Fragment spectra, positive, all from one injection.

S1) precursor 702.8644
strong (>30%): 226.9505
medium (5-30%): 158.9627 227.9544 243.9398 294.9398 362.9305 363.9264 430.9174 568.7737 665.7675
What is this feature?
Reads as salt cluster ion (C7H14O21P2Na9+). This scan alone may not settle the call. Estimated probability 0.73. RT = 760 s

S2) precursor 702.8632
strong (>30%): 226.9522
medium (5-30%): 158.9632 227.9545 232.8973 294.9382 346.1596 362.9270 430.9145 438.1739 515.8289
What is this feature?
Reads as salt cluster ion (C7H14O21P2Na9+). This scan alone may not settle the call. Estimated probability 0.76. RT = 762 s

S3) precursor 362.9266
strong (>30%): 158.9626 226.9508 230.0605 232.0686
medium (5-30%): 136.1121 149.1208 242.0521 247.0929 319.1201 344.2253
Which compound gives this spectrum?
Reads as inorganic or metal-containing ion. This scan alone may not settle the call. Estimated probability 0.77. RT = 769 s

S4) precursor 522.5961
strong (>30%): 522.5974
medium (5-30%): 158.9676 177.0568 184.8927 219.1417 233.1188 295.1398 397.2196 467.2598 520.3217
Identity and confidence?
Ion formula probably C36H76N+. RT = 769 s

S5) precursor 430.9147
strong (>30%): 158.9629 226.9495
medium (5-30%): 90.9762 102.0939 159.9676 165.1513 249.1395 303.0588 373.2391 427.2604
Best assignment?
Reads as salt cluster ion (C6O6F9Na4+). Estimated probability 0.89. RT = 770 s

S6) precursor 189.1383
strong (>30%): 134.0959 [C9H12N+ (loss of C3H5N)] 149.1197
medium (5-30%): 107.0878 121.0874 135.0984 148.1121 [C10H14N+ (loss of C2H3N)] 160.1120 [C11H14N+ (loss of CH3N)] 161.1119 173.1061 [C11H13N2+ (loss of CH4)] 174.1216
What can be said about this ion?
Ion formula probably C12H17N2+. This scan alone may not settle the call. Estimated probability 0.77. RT = 773 s

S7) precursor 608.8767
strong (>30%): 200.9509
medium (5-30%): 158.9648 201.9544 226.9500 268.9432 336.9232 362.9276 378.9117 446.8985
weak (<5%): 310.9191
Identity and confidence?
Reads as inorganic or metal-containing ion. This scan alone may not settle the call. Estimated probability 0.78. RT = 788 s

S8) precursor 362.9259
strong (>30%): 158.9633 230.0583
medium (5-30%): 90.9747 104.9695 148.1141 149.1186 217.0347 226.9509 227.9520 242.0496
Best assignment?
Reads as inorganic or metal-containing ion. This scan alone may not settle the call. Estimated probability 0.74. RT = 789 s

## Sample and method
Organism: Acropora yongei
Mass spectrometer: maXis
Study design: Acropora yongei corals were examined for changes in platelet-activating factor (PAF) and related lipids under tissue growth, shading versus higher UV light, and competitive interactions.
Material: coral tissue extract
Extract: 70% methanol
Method: C18 UPLC, positive ESI, maXis Q-TOF
Data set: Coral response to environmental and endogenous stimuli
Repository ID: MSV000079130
